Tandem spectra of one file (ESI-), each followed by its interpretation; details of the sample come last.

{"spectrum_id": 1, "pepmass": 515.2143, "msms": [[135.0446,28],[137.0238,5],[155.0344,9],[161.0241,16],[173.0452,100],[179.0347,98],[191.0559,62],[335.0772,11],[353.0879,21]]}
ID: Ranked ion formulas (unconfirmed): C24H35O12- (score 0.92, explains 93%). If right, neutral C24H36O12, [M-H]-. Under C24H35O12-: fragments: 353.0879 C16H17O9-, 191.0559 C7H11O6-, 179.0347 C9H7O4-, 173.0452 C7H9O5-, 161.0241 C9H5O3-, 155.0344 C7H7O4-, 137.0238 C7H5O3-, 135.0446 C8H7O2-. The spectrum may be mixed. Elutes at 226 s. CE 30.

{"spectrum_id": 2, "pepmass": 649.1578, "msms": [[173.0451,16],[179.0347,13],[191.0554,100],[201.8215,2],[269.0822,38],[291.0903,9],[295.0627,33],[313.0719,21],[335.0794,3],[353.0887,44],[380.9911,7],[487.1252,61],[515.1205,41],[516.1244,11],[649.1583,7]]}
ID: [M-H]- of C33H30O14; a weak lead is O=C(C=Cc1ccc(O)c(O)c1)OC1CC(O)(C(=O)O)CC(OC(=O)C=Cc2ccc(O)c(O)c2)C1OC(=O)Cc1ccc(O)cc1 or something close to it. Estimated probability 0.51. Elutes at 230 s. CE 30.
Peaks: m/z 173.0451 C7H9O5-; m/z 179.0347 C9H7O4-; m/z 191.0554 C7H11O6-; m/z 269.0822 C16H13O4-; m/z 313.0719 C17H13O6-; m/z 353.0887 C16H17O9-; m/z 487.1252 C24H23O11- loss of C9H6O3; m/z 515.1205 C25H23O12- loss of C8H6O2; m/z 649.1583 C33H29O14- precursor

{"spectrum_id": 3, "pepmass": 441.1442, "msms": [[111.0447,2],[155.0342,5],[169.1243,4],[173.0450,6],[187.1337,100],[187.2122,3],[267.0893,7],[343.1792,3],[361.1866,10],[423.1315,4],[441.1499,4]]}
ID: The ion is C17H29O11S-. This scan alone may not settle the call. Estimated probability 0.92. Elutes at 231 s. CE 30.
Peaks: m/z 155.0342 C7H7O4-; m/z 173.0450 C7H9O5-; m/z 187.1337 C10H19O3-; m/z 267.0893 C10H19O6S- loss of C7H10O5; m/z 361.1866 C17H29O8- loss of SO3; m/z 423.1315 C17H27O10S- loss of H2O

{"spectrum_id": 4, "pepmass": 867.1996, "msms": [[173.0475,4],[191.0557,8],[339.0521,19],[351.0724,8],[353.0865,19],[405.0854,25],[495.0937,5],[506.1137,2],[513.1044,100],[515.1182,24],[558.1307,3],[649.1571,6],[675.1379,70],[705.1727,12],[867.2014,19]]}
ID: Tentative composition C41H39O21-. Estimated probability 0.60. Elutes at 235 s. CE 30.
Peaks: m/z 191.0557 C7H11O6-; m/z 339.0521 C18H11O7-; m/z 351.0724 C16H15O9-; m/z 353.0865 C16H17O9-; m/z 495.0937 C25H19O11-; m/z 513.1044 C25H21O12-; m/z 515.1182 C25H23O12-; m/z 649.1571 C33H29O14-; m/z 675.1379 C27H31O20- loss of C14H8O; m/z 867.2014 C41H39O21- precursor

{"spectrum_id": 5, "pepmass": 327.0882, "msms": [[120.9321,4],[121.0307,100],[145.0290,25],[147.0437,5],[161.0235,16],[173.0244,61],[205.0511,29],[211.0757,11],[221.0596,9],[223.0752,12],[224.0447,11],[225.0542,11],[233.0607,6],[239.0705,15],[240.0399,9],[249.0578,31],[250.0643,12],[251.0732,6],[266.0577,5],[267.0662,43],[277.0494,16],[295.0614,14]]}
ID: The ion is C18H15O6-. Estimated probability 0.99. Elutes at 240 s. CE 30.
Peaks: m/z 145.0290 C9H5O2- loss of C9H10O4; m/z 161.0235 C9H5O3- loss of C9H10O3; m/z 205.0511 C11H9O4- loss of C7H6O2; m/z 211.0757 C14H11O2- loss of C4H4O4; m/z 221.0596 C15H9O2- loss of C3H6O4; m/z 223.0752 C15H11O2- loss of C3H4O4; m/z 225.0542 C14H9O3- loss of C4H6O3; m/z 233.0607 C16H9O2- loss of C2H6O4; m/z 239.0705 C15H11O3- loss of C3H4O3; m/z 250.0643 C16H10O3-•; m/z 267.0662 C16H11O4- loss of C2H4O2; m/z 277.0494 C17H9O4- loss of CH6O2; m/z 295.0614 C17H11O5- loss of CH4O

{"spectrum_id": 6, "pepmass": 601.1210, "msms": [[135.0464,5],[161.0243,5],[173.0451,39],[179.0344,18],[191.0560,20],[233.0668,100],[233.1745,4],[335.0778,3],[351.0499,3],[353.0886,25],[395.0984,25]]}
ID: [M-H]- of C28H26O15; a weak lead is O=C(O)CC(=O)OC1C(O)CC(OC(=O)C=Cc2ccc(O)c(O)c2)(C(=O)O)CC1OC(=O)C=Cc1ccc(O)c(O)c1 or something close to it. Class: Carboxylic acids and derivatives. Estimated probability 0.53. Elutes at 241 s. CE 30.
Peaks: m/z 161.0243 C9H5O3-; m/z 173.0451 C7H9O5-; m/z 179.0344 C9H7O4-; m/z 191.0560 C7H11O6-; m/z 233.0668 C9H13O7-; m/z 353.0886 C16H17O9-; m/z 395.0984 C18H19O10-
Chance of each structure for C28H26O15 [M-H]-: 0.19 O=C(O)CC(=O)OC1C(OC(=O)C=Cc2ccc(O)c(O)c2)CC(O)(C(=O)O)CC1OC(=O)C=Cc1ccc(O)c(O)c1; 0.10 O=C(O)CC(=O)OC1CC(O)(C(=O)O)CC(OC(=O)C=Cc2ccc(O)c(O)c2)C1OC(=O)C=Cc1ccc(O)c(O)c1; 0.10 O=C(O)CC(=O)OC1CC(OC(=O)C=Cc2ccc(O)c(O)c2)(C(=O)O)CC(OC(=O)C=Cc2ccc(O)c(O)c2)C1O; 0.07 O=C(O)CC(=O)OC1C(O)CC(OC(=O)C=Cc2ccc(O)c(O)c2)(C(=O)O)CC1OC(=O)C=Cc1ccc(O)c(O)c1; 0.06 COC(=O)C(=O)OC1(C(=O)O)CC(OC(=O)C=Cc2ccc(O)c(O)c2)C(O)C(OC(=O)C=Cc2ccc(O)c(O)c2)C1; 0.48 other

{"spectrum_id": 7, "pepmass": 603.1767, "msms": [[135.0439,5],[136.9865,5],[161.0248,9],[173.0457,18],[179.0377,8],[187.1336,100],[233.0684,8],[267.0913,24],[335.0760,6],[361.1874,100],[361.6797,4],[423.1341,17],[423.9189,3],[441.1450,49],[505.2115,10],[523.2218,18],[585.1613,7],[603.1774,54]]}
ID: C26H35O14S-; most likely C26H36O14S as [M-H]-. No structure assigned. Estimated probability 0.82. Elutes at 243 s. CE 30.
Peaks: m/z 135.0439 C8H7O2-; m/z 161.0248 C9H5O3-; m/z 173.0457 C7H9O5-; m/z 179.0377 C6H11O4S-; m/z 187.1336 C10H19O3-; m/z 267.0913 C10H19O6S-; m/z 335.0760 C16H15O8-; m/z 361.1874 C17H29O8-; m/z 423.1341 C17H27O10S- loss of C9H8O4; m/z 441.1450 C17H29O11S- loss of C9H6O3; m/z 585.1613 C26H33O13S- loss of H2O; m/z 603.1774 C26H35O14S- precursor

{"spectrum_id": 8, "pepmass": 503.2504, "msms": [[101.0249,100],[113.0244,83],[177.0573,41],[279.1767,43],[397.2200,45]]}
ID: Tentative composition C24H39O11-. Estimated probability 0.83. Elutes at 253 s. CE 30.
Peaks: m/z 101.0249 C4H5O3-; m/z 113.0244 C5H5O3-
Chance of each structure for C24H40O11 [M-H]-: 0.14 CC1=CC(=O)CC(C)(C)C1CCC(C)OC1OC(COC2OCC(O)C(O)C2O)C(O)C(O)C1O; 0.86 other

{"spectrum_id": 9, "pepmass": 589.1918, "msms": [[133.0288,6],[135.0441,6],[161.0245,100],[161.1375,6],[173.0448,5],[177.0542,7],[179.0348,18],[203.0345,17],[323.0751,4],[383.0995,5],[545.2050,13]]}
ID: C29H33O13-; most likely C29H34O13 as [M-H]-. No structure assigned. Estimated probability 0.88. Elutes at 258 s. CE 30.
Peaks: m/z 133.0288 C8H5O2-; m/z 135.0441 C8H7O2-; m/z 161.0245 C9H5O3-; m/z 173.0448 C7H9O5-; m/z 179.0348 C9H7O4-; m/z 203.0345 C11H7O4-; m/z 383.0995 C17H19O10-

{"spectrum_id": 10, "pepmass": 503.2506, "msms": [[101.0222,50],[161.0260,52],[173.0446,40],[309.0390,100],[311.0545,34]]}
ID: Tentative composition C24H39O11-. This scan alone may not settle the call. Much of the strong signal is not assigned to this ion. Elutes at 264 s. CE 30.

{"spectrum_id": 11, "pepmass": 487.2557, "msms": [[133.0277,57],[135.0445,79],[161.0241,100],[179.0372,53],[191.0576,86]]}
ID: Tentative composition C24H39O10-. Another ion of the same compound would help confirm this. Elutes at 267 s. CE 30.

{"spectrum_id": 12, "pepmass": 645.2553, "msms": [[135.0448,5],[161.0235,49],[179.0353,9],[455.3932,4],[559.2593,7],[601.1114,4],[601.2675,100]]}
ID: Ranked ion formulas (unconfirmed): C26H46O16P- (score 0.49, explains 86%). Elutes at 268 s. CE 30.

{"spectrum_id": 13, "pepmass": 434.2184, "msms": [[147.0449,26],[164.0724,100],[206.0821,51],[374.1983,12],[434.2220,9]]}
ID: Tentative composition C23H32NO7-. Elutes at 270 s. CE 30.

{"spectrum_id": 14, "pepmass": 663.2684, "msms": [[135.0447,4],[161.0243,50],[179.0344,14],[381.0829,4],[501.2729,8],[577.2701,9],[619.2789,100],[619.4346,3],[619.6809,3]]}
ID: Tentative composition C33H43O14-. This scan alone may not settle the call. Elutes at 271 s. CE 30.

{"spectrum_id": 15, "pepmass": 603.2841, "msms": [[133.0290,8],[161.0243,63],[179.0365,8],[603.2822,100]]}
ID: Tentative composition C32H43O11-. Estimated probability 0.68. Elutes at 274 s. CE 30.
Peaks: m/z 133.0290 C8H5O2-; m/z 161.0243 C9H5O3-; m/z 603.2822 C32H43O11- precursor

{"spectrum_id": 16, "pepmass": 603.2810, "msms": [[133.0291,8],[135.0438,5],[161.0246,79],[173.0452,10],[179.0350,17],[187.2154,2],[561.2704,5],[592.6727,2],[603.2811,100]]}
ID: Tentative composition C32H43O11-. Estimated probability 0.68. Elutes at 274 s. CE 30.
Peaks: m/z 133.0291 C8H5O2-; m/z 161.0246 C9H5O3-; m/z 173.0452 C7H9O5-; m/z 179.0350 C9H7O4-; m/z 561.2704 C30H41O10- loss of C2H2O; m/z 603.2811 C32H43O11- precursor

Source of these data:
Sample origin: Ipomoea batatas
MS platform: Shimadzu LCMS-9030
Strain: Jane
Extract: 80% methanol
Material: leaves
Method: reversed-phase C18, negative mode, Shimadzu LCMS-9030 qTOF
Sample: number: 4
Dataset: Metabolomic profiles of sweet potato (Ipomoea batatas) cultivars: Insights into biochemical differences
